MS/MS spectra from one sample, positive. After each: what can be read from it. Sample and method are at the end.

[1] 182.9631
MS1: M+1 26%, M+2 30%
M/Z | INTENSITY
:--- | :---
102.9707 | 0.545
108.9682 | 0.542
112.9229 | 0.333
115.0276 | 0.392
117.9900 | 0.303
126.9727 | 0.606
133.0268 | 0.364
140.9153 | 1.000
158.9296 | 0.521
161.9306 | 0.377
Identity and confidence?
Neutral losses: C3H6 to 140.9153. Elutes at 36 s. Energy setting: 15.

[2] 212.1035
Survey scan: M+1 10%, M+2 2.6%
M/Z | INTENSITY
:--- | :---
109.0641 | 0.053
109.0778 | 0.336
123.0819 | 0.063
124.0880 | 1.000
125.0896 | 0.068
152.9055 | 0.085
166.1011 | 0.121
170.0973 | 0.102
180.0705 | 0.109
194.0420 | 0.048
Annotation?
Ion C9H14N3O3+, likely [M+H]+ of C9H13N3O3; structure open. Class: Carboxylic acids and derivatives. A better scan would help confirm this. Confidence 0.93. Elutes at 48 s. Energy setting: 15.
Possible structures for C9H13N3O3 [M+H]+ (probability): N-Acetyl-1-methyl-histidine, CC(=O)NC(Cc1cn(C)cn1)C(=O)O (0.28); other (0.72)
Peak formulas, by exact mass: 124.0880 C6H10N3+; 123.0819 C8H11O+; 109.0641 C7H9O+

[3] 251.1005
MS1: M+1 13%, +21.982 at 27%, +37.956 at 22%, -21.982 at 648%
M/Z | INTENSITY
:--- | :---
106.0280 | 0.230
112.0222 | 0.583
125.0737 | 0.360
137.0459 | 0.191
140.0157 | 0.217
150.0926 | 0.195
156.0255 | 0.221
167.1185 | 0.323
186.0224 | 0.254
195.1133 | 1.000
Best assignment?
Ion C10H16N2NaO4+, likely [M+Na]+ of C10H16N2O4; structure open. Another ion of the same compound would help confirm this. Confidence 0.76. Elutes at 49 s. Energy setting: 15.
Peak formulas, by exact mass: 167.1185 C9H15N2O+; 156.0255 C4H7NNaO4+; 150.0926 C9H12NO+; 106.0280 C6H4NO+

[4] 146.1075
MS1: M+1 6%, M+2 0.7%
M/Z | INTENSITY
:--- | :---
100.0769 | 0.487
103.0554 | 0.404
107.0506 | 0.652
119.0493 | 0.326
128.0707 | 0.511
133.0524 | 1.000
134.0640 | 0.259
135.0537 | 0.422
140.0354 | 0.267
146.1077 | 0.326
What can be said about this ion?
Fragments with one fitting formula: 100.0769 C5H10NO+. Elutes at 50 s. Energy setting: 15.

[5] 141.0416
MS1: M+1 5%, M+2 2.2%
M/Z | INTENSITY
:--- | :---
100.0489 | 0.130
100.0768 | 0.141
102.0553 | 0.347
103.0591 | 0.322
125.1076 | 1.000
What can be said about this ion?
Fragments with one fitting formula: 102.0553 C4H8NO2+. Elutes at 56 s. Energy setting: 15.

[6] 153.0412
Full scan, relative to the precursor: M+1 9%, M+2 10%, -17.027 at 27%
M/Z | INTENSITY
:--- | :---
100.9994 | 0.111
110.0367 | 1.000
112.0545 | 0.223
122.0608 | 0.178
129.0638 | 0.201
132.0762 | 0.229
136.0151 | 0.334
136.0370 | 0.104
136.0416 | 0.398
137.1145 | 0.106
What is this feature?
Tentative composition C5H5N4O2+. Much of the strong signal is not assigned to this ion. Elutes at 61 s. Energy setting: 15.

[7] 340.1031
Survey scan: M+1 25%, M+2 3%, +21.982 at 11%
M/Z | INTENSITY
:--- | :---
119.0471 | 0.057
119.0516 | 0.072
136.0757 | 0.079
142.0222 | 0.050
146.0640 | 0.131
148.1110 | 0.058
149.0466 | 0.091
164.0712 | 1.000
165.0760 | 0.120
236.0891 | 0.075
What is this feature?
Ion C15H18NO8+, likely [M+H]+ of C15H17NO8; structure open. Confidence 0.80. Elutes at 61 s. Energy setting: 15.
Peak formulas, by exact mass: 164.0712 C9H10NO2+; 148.1110 C10H14N+; 136.0757 C8H10NO+

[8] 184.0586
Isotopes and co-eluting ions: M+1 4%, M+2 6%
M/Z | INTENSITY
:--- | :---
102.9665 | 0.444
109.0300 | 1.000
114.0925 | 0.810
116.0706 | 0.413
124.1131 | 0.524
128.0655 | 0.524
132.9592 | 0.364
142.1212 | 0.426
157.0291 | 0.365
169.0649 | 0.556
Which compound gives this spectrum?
Fragments with one fitting formula: 116.0706 C5H10NO2+. Elutes at 65 s. Energy setting: 15.

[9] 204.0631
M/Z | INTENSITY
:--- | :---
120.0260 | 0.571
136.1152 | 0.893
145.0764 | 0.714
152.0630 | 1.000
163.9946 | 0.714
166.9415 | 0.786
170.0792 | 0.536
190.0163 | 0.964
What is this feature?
Composition C9H11NNaO3+; not identified further. Another ion of the same compound would help confirm this. Much of the strong signal is not assigned to this ion. The spectrum may be mixed. Elutes at 76 s. Energy setting: 15.

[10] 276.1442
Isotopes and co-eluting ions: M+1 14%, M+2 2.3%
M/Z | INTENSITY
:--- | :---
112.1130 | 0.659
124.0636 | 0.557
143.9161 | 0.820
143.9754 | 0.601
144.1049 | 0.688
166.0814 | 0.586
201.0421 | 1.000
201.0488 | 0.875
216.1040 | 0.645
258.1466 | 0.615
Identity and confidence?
Fragments with one fitting formula: 112.1130 C7H14N+. Elutes at 91 s. Energy setting: 15.

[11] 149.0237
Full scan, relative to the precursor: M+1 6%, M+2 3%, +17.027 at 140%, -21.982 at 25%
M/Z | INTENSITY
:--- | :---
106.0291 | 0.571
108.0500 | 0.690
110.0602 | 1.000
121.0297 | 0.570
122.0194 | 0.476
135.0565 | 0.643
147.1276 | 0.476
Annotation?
Tentative composition C8H5O3+. Another ion of the same compound would help confirm this. Much of the strong signal is not assigned to this ion. Elutes at 92 s. Energy setting: 15.

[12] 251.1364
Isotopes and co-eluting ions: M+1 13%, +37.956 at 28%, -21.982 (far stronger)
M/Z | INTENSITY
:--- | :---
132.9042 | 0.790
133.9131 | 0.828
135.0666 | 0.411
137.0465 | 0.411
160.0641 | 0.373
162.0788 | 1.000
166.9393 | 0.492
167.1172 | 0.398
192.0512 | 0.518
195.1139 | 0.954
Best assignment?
Composition C11H20N2NaO3+; not identified further. Another ion of the same compound would help confirm this. Elutes at 101 s. Energy setting: 15.

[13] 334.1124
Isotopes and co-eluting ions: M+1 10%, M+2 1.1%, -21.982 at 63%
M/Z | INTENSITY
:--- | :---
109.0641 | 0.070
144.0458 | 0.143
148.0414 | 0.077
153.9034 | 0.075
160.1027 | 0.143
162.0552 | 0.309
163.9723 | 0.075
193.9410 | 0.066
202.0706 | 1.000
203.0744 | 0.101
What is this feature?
Tentatively N2,N2-Dimethylguanosine, CN(C)c1nc2c(ncn2C2OC(CO)C(O)C2O)c(=O)[nH]1 (C12H17N5O5, [M+Na]+). Another ion of the same compound would help confirm this. Confidence 0.52. Elutes at 104 s. Energy setting: 15.
Peak formulas, by exact mass: 202.0706 C7H9N5NaO+; 162.0552 C9H8NO2+; 144.0458 C9H6NO+; 109.0641 C7H9O+

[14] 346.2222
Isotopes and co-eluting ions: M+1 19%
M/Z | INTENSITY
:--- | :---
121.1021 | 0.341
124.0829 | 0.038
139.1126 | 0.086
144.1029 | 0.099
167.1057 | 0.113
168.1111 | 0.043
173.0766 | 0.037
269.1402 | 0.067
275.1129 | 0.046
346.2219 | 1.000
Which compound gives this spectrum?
Fragments with one fitting formula: 144.1029 C7H14NO2+, 121.1021 C9H13+. Elutes at 106 s. Energy setting: 15.

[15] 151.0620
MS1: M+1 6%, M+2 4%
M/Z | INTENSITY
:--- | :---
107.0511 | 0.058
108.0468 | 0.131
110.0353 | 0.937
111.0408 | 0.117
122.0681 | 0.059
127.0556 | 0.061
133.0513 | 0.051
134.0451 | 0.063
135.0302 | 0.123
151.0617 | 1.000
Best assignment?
Composition C6H7N4O+; not identified further. Class: Imidazopyrimidines. A better scan would help confirm this. Confidence 0.98. Elutes at 108 s. Energy setting: 15.
Peak formulas, by exact mass: 151.0617 C6H7N4O+ precursor; 135.0302 C5H3N4O+; 133.0513 C6H5N4+; 110.0353 C4H4N3O+

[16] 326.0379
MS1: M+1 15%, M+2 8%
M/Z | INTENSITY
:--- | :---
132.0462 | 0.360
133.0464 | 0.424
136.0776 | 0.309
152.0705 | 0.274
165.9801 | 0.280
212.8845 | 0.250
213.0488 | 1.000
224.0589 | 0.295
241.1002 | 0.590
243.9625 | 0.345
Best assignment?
Tentative composition C11H12N5O3S2+. A better scan would help confirm this. Much of the strong signal is not assigned to this ion. Elutes at 121 s. Energy setting: 15.

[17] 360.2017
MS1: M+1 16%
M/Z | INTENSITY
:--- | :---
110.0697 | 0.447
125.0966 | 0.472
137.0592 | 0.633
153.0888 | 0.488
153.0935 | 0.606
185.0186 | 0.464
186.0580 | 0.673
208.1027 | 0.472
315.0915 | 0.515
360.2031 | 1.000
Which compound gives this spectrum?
Tentative composition C17H30NO7+. A better scan would help confirm this. Much of the strong signal is not assigned to this ion. Elutes at 125 s. Energy setting: 15.

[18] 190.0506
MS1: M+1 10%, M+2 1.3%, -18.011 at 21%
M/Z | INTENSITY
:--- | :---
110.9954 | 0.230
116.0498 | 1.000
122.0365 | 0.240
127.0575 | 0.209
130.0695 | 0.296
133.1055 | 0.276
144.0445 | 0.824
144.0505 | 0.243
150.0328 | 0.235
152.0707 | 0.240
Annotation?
Tentative composition C10H8NO3+. Much of the strong signal is not assigned to this ion. Elutes at 129 s. Energy setting: 15.

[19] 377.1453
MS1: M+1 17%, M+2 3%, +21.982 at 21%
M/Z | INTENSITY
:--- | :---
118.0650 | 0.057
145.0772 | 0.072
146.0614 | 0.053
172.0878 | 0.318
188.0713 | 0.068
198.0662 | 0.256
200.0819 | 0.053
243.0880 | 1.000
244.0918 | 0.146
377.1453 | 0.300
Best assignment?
[M+H]+ of C17H20N4O6, probably Riboflavin, Cc1cc2nc3c(=O)[nH]c(=O)nc-3n(CC(O)C(O)C(O)CO)c2cc1C. Class: Pteridines and derivatives. Confidence 0.88. Elutes at 136 s. Energy setting: 15.
Possible structures for C17H20N4O6 [M+H]+ (probability): Riboflavin, Cc1cc2nc3c(=O)[nH]c(=O)nc-3n(CC(O)C(O)C(O)CO)c2cc1C (0.88); other (0.12)
Peak formulas, by exact mass: 377.1453 C17H21N4O6+ precursor; 200.0819 C11H10N3O+; 198.0662 C11H8N3O+; 188.0713 C11H10NO2+; 172.0878 C10H10N3+; 146.0614 C9H8NO+; 145.0772 C9H9N2+; 118.0650 C8H8N+

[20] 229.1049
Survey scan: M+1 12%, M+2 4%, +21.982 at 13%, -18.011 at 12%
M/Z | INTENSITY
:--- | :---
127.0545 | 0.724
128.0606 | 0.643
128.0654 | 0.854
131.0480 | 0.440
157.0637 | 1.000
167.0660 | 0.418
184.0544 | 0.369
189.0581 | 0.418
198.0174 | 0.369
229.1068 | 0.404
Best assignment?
Fragments with one fitting formula: 127.0545 C10H7+. Elutes at 148 s. Energy setting: 15.

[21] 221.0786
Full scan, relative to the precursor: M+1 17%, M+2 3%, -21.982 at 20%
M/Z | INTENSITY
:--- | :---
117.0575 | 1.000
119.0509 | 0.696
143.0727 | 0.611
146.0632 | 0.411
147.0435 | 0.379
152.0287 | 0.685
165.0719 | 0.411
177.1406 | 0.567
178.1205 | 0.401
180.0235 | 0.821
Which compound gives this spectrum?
Not annotated. Elutes at 149 s. Energy setting: 15.

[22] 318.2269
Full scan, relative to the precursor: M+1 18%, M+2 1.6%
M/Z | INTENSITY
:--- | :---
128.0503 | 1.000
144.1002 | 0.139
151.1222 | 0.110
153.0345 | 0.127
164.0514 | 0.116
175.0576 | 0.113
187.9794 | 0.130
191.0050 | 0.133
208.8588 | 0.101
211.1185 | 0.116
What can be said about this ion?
No annotation. Elutes at 150 s. Energy setting: 15.

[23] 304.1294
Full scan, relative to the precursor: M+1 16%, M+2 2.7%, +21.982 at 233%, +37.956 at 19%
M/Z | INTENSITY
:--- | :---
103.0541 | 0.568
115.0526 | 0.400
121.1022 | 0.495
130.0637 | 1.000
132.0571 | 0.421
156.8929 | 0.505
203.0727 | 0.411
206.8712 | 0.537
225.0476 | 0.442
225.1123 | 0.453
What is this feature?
Tentative composition C15H18N3O4+. A better scan would help confirm this. Much of the strong signal is not assigned to this ion. Elutes at 154 s. Energy setting: 15.

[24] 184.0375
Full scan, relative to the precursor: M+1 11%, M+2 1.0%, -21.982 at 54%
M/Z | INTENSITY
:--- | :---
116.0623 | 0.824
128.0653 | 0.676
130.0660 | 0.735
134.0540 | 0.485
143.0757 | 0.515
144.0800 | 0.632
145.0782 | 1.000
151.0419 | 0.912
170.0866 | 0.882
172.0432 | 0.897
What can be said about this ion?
Tentative composition C9H7NNaO2+. Another ion of the same compound would help confirm this. Much of the strong signal is not assigned to this ion. Elutes at 157 s. Energy setting: 15.

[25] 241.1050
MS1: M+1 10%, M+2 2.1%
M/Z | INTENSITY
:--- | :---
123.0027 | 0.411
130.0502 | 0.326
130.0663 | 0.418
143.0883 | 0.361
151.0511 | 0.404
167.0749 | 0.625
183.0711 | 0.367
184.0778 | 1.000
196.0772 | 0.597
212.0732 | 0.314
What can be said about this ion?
Fragments with one fitting formula: 130.0663 C9H8N+. Commonly read as 130.0663 (indole methylene), though other structures fit. Elutes at 165 s. Energy setting: 15.

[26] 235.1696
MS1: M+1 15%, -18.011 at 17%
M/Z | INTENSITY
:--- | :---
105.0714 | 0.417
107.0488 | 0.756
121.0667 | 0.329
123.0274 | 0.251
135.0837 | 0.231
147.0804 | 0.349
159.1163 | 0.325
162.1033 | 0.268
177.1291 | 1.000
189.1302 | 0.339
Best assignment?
Composition C15H23O2+; not identified further. Much of the strong signal is not assigned to this ion. Elutes at 168 s. Energy setting: 15.

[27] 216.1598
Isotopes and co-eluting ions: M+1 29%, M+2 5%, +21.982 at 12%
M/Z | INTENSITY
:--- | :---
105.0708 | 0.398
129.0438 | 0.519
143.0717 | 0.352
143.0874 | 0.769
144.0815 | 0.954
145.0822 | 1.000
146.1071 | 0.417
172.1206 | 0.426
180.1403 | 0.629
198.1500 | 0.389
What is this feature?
Tentative composition C11H22NO3+. Much of the strong signal is not assigned to this ion. Elutes at 170 s. Energy setting: 15.

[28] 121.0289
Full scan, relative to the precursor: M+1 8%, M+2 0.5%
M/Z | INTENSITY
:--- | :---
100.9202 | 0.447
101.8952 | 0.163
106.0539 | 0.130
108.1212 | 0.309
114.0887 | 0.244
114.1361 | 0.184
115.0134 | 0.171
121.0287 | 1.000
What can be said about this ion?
Tentative composition C7H5O2+. May be an in-source fragment. Much of the strong signal is not assigned to this ion. Elutes at 176 s. Energy setting: 15.

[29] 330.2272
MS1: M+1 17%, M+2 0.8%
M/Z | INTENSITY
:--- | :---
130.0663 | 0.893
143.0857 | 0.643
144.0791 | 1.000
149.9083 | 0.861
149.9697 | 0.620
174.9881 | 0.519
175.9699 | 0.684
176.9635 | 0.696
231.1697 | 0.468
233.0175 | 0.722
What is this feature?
Tentative composition C17H32NO5+. Another ion of the same compound would help confirm this. Much of the strong signal is not assigned to this ion. Elutes at 177 s. Energy setting: 15.

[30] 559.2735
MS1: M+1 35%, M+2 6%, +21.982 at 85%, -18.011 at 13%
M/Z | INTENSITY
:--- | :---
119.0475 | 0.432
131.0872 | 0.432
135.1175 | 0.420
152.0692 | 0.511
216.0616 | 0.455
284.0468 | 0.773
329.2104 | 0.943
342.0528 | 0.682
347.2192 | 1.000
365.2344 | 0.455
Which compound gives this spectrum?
Fragments with one fitting formula: 135.1175 C10H15+. Elutes at 178 s. Energy setting: 15.

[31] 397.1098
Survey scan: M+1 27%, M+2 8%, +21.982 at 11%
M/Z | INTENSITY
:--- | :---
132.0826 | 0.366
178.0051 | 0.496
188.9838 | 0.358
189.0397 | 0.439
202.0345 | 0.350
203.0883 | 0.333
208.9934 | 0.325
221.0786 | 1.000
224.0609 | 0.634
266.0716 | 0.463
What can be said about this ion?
Neutral losses: C6H8O6 to 221.0786. Elutes at 182 s. Energy setting: 15.

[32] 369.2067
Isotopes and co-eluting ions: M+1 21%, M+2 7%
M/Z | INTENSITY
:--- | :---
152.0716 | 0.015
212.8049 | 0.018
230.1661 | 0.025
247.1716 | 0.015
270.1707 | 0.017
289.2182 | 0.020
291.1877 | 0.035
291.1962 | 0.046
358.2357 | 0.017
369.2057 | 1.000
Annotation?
Fragments with one fitting formula: 152.0716 C8H10NO2+. Elutes at 184 s. Energy setting: 15.

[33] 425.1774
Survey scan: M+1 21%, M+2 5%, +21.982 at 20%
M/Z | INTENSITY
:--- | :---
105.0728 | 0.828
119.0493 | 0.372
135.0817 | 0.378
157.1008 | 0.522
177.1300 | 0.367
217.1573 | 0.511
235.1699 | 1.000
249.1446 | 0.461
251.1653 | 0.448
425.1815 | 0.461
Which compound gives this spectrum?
Neutral losses: C6H8O6 to 249.1446. Fragments with one fitting formula: 135.0817 C9H11O+. Elutes at 189 s. Energy setting: 15.

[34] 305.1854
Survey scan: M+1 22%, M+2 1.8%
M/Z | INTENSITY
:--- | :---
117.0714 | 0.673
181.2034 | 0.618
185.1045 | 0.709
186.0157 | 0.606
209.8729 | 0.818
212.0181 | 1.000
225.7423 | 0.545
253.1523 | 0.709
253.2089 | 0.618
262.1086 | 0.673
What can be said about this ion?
Composition C17H25N2O3+; not identified further. A better scan would help confirm this. Much of the strong signal is not assigned to this ion. Elutes at 211 s. Energy setting: 15.

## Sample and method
MS platform: Waters SYNAPT G2-S
